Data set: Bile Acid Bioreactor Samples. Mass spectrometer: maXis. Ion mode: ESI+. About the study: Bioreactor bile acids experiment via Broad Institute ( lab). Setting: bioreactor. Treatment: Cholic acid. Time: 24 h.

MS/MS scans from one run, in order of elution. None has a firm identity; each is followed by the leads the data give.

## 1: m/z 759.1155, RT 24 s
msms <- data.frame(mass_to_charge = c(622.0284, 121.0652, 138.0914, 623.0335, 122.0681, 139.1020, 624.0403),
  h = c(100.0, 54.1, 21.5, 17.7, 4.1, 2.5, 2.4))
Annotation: By mass alone: 138.0914 C8H12NO+, 121.0652 C8H9O+.

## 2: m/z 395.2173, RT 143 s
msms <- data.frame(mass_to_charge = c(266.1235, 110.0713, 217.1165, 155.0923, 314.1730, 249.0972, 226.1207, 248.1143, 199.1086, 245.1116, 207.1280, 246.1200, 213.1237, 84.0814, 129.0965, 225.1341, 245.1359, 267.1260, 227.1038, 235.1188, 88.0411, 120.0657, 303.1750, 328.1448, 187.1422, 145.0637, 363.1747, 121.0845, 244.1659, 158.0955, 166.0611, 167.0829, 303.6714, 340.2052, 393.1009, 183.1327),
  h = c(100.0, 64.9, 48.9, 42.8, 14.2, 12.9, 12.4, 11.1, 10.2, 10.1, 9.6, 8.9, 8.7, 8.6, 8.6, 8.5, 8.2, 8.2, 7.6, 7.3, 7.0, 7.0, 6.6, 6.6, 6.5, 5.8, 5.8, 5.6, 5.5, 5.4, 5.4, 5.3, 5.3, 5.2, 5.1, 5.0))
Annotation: By mass alone: 155.0923 C6H11N4O+, 120.0657 C4H10NO3+, 110.0713 C5H8N3+, 84.0814 C5H10N+.

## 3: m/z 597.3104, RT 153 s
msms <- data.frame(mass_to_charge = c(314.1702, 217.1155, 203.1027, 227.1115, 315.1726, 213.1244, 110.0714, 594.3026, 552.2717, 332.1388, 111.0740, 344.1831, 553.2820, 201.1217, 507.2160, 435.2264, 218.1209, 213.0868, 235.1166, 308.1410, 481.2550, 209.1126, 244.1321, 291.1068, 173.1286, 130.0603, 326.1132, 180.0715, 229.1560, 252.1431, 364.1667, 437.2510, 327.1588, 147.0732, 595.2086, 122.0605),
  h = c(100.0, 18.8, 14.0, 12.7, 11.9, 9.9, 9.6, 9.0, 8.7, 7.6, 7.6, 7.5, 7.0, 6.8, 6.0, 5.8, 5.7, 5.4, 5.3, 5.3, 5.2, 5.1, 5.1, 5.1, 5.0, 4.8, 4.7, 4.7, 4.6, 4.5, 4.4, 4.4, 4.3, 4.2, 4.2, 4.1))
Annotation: By mass alone: 173.1286 C8H17N2O2+, 110.0714 C5H8N3+.

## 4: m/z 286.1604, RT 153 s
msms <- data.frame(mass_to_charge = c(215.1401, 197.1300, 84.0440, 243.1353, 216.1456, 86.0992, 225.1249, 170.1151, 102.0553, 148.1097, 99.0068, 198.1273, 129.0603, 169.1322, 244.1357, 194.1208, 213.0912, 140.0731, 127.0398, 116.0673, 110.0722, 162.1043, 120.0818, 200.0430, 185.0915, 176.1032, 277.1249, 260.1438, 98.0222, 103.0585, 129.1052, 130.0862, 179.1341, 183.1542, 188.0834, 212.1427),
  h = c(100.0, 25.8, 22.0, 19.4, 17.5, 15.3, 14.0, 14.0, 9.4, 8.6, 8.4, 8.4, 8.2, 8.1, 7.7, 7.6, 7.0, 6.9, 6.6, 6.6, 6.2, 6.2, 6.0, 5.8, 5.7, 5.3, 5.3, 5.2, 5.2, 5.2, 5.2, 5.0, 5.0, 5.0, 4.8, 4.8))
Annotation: By mass alone: 102.0553 C4H8NO2+, 84.0440 C4H6NO+.

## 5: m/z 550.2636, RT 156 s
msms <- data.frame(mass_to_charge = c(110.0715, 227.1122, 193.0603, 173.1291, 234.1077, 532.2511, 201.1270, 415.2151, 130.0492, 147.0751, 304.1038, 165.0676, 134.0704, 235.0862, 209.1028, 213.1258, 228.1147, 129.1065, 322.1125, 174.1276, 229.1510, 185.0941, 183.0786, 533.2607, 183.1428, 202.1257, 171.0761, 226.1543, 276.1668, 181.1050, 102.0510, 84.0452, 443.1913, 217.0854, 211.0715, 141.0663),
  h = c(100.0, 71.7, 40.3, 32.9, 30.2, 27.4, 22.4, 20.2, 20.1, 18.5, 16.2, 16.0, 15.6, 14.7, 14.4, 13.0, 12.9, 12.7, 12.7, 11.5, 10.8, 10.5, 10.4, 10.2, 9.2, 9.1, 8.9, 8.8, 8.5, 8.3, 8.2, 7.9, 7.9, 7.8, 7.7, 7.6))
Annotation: Losses from the precursor: H2O to 532.2511. By mass alone: 174.1276 C12H16N+, 171.0761 C7H11N2O3+, 141.0663 C6H9N2O2+, 130.0492 C5H8NO3+.

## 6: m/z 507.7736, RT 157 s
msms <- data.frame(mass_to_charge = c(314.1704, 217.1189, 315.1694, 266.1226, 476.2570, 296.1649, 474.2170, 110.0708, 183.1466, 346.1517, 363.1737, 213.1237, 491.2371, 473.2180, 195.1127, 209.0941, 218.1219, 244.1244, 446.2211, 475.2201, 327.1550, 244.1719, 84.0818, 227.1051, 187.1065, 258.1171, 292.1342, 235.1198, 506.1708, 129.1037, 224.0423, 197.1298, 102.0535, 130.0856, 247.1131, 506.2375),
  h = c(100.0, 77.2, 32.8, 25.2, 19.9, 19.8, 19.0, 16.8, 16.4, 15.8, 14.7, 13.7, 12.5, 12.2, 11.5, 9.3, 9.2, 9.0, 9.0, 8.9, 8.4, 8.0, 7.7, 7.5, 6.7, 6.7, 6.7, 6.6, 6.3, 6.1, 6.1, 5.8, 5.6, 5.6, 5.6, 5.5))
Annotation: By mass alone: 110.0708 C5H8N3+.

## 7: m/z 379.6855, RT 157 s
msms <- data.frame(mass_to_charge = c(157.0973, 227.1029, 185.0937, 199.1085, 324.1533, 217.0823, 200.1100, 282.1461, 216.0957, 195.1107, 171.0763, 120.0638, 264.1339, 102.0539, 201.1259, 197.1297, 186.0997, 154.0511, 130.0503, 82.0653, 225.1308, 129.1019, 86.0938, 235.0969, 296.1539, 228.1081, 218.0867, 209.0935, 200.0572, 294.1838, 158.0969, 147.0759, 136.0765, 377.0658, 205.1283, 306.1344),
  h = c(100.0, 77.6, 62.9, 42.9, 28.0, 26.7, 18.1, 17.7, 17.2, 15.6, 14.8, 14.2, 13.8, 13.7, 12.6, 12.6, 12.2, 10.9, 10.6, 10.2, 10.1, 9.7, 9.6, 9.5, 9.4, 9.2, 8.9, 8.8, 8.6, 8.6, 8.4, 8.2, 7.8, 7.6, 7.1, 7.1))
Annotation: By mass alone: 171.0763 C7H11N2O3+, 158.0969 C11H12N+, 157.0973 C7H13N2O2+, 147.0759 C5H11N2O3+, 130.0503 C5H8NO3+, 82.0653 C5H8N+.

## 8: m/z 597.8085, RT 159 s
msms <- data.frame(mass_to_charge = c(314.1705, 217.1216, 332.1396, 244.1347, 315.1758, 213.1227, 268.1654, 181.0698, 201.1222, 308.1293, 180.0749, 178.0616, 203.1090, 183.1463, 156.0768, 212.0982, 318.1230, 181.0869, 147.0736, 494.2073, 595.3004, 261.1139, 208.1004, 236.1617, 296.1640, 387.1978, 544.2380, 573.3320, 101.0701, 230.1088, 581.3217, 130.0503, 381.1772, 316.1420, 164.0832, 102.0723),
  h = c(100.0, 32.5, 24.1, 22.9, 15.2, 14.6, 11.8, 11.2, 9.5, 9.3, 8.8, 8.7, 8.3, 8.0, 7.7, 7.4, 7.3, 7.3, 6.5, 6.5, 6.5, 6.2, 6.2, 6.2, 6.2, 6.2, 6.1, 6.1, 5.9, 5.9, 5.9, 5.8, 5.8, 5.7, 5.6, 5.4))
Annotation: By mass alone: 156.0768 C6H10N3O2+, 130.0503 C5H8NO3+.

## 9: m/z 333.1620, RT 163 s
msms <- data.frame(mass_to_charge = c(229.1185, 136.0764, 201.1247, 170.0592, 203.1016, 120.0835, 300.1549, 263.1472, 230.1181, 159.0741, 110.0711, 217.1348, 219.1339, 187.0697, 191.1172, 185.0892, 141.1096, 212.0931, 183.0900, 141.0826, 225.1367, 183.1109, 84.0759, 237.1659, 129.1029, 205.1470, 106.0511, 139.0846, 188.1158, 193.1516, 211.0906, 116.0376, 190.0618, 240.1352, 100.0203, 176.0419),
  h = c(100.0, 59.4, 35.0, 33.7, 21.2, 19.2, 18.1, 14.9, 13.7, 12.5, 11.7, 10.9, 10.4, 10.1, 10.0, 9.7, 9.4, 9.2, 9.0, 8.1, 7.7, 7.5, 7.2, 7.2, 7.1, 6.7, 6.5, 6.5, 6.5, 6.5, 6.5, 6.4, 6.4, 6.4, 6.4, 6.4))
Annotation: By mass alone: 129.1029 C6H13N2O+, 110.0711 C5H8N3+.

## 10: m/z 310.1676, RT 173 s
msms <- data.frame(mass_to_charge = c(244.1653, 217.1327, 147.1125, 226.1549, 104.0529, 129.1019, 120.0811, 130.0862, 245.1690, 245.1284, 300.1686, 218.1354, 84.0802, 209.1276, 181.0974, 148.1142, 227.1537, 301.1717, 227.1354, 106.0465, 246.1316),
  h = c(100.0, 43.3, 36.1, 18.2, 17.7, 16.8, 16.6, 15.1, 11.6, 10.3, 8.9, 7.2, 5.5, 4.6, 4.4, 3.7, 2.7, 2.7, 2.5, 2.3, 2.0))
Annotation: By mass alone: 130.0862 C6H12NO2+, 129.1019 C6H13N2O+, 120.0811 C8H10N+, 84.0802 C5H10N+.

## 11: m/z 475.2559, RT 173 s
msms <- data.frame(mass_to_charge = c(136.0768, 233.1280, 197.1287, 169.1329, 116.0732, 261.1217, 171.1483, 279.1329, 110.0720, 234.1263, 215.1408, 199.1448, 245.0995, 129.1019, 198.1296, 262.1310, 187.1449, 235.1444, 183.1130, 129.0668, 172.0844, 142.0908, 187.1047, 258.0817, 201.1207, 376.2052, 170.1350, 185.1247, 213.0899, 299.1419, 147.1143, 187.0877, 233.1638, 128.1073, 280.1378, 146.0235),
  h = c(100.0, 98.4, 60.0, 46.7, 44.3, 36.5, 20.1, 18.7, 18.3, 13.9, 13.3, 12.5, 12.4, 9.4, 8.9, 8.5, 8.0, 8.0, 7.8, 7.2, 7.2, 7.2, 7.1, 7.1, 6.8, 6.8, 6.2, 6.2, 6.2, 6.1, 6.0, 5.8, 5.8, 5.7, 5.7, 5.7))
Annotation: C24H35N4O6+; most likely C24H34N4O6 as [M+H]+. No structure assigned. (p = 0.94).
Annotated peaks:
299.1419: C22H19O+
279.1329: C14H19N2O4+
245.0995: C9H15N3O5+•
235.1444: C13H19N2O2+
233.1638: C14H21N2O+
233.1280: C13H17N2O2+
215.1408: C13H17N3+•
199.1448: C10H19N2O2+
197.1287: C10H17N2O2+
187.1449: C9H19N2O2+
183.1130: C9H15N2O2+
171.1483: C9H19N2O+
169.1329: C9H17N2O+
129.1019: C6H13N2O+
128.1073: C7H14NO+
110.0720: C5H8N3+
Chance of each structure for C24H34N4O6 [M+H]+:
CC(C)C(N)C(=O)N1CCCC1C(=O)NC(Cc1ccc(O)cc1)C(=O)N1CCCC1C(=O)O (in silico) 0.19
none of these 0.81

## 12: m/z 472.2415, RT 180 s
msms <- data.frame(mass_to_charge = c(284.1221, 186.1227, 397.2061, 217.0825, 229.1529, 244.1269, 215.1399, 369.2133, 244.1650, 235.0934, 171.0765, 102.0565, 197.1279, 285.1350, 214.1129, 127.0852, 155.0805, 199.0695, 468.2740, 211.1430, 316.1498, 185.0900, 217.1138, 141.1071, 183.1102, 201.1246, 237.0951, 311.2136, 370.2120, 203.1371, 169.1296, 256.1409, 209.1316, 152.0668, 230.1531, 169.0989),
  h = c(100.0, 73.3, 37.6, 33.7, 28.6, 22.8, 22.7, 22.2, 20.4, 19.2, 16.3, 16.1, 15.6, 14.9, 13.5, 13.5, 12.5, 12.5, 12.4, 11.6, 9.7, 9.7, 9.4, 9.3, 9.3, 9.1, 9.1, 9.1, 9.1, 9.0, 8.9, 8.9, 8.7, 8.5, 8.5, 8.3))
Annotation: Best ion formula, uncertain: C20H34N5O8+. (p = 0.53).
Annotated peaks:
369.2133: C17H29N4O5+
316.1498: C13H22N3O6+
285.1350: C17H19NO3+•
256.1409: C10H18N5O3+
244.1650: C11H22N3O3+
235.0934: C8H15N2O6+
230.1531: C15H20NO+
217.0825: C8H13N2O5+
215.1399: C10H19N2O3+
211.1430: C9H17N5O+•
209.1316: C16H17+
197.1279: C10H17N2O2+
186.1227: C8H16N3O2+
171.0765: C7H11N2O3+
155.0805: C7H11N2O2+
152.0668: C3H10N3O4+

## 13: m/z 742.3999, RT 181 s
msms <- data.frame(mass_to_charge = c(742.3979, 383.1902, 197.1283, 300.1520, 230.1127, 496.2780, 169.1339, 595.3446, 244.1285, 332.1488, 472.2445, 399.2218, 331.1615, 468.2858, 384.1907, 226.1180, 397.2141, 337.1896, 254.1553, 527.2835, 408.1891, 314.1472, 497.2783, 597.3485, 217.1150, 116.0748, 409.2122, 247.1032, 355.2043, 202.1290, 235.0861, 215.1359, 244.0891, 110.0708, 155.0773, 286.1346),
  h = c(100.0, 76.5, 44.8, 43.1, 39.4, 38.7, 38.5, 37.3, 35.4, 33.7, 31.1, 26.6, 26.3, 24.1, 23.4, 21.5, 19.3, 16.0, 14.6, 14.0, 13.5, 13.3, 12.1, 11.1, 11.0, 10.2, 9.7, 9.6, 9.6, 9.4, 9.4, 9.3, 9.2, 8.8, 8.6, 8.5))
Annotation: [M+H]+ of C33H55N7O12; a weak lead is CCC(C)C(NC(=O)C(CCC(=O)O)NC(=O)CNC(=O)C1CCCN1C(=O)C(N)C(C)C)C(=O)NC(C(=O)NC(CCC(=O)O)C(=O)O)C(C)C or something close to it. A better scan would help confirm this. (p = 0.52).
Annotated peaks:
742.3979: C33H56N7O12+ (precursor)
472.2445: C25H34N3O6+
468.2858: C27H38N3O4+
397.2141: C24H25N6+
383.1902: C16H31O10+
332.1488: C18H22NO5+
331.1615: C13H23N4O6+
300.1520: C8H22N5O7+
247.1032: C8H15N4O5+
244.1285: C10H18N3O4+
235.0861: C15H11N2O+
230.1127: C9H16N3O4+
226.1180: C10H16N3O3+
202.1290: C7H16N5O2+
197.1283: C10H17N2O2+
169.1339: C9H17N2O+
110.0708: C5H8N3+
Chance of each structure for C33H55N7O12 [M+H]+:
CCC(C)C(NC(=O)C(CCC(=O)O)NC(=O)CNC(=O)C1CCCN1C(=O)C(N)C(C)C)C(=O)NC(C(=O)NC(CCC(=O)O)C(=O)O)C(C)C 0.52
CC(C)CC(NC(=O)C(CCC(=O)O)NC(=O)CNC(=O)C1CCCN1C(=O)C(N)C(C)C)C(=O)NC(C(=O)NC(CCC(=O)O)C(=O)O)C(C)C (in silico) 0.03
none of these 0.45

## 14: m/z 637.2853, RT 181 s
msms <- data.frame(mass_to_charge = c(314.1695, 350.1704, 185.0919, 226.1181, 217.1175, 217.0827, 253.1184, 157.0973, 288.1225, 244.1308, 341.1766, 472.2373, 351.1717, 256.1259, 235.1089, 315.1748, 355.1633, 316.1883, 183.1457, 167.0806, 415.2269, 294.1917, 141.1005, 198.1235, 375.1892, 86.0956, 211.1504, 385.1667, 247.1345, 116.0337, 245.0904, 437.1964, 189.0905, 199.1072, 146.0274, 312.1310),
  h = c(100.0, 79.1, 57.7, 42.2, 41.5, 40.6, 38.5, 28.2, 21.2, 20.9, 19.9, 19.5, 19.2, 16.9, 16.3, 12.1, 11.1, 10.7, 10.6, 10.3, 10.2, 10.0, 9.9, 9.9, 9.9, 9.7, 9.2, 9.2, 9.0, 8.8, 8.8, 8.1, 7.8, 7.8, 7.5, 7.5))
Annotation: By mass alone: 157.0973 C7H13N2O2+, 116.0337 C4H6NO3+.

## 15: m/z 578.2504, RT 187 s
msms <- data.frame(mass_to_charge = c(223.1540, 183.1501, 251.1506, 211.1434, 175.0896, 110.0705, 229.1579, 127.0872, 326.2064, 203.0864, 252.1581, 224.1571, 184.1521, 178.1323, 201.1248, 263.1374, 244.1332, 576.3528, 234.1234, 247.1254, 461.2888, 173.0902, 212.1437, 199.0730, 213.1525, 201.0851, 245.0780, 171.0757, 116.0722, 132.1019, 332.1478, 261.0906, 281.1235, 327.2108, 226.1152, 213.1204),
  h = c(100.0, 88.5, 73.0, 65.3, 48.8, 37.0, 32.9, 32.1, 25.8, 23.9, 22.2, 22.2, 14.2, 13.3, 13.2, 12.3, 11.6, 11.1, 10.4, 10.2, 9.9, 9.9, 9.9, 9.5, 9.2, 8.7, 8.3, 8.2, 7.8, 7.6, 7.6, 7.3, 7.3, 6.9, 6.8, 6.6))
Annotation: Best ion formula, uncertain: C23H40N5O10S+. A better scan would help confirm this. (p = 0.73).
Annotated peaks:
326.2064: C16H28N3O4+
252.1581: C12H20N4O2+•
251.1506: C12H19N4O2+
247.1254: C14H19N2S+
244.1332: C15H18NO2+
234.1234: C12H16N3O2+
229.1579: C16H21O+
226.1152: C5H16N5O5+
223.1540: C10H23O5+
212.1437: C15H18N+
211.1434: C11H19N2O2+
183.1501: C10H19N2O+
175.0896: C7H15N2OS+
171.0757: C7H11N2O3+
132.1019: C6H14NO2+
127.0872: C6H11N2O+
110.0705: C5H8N3+
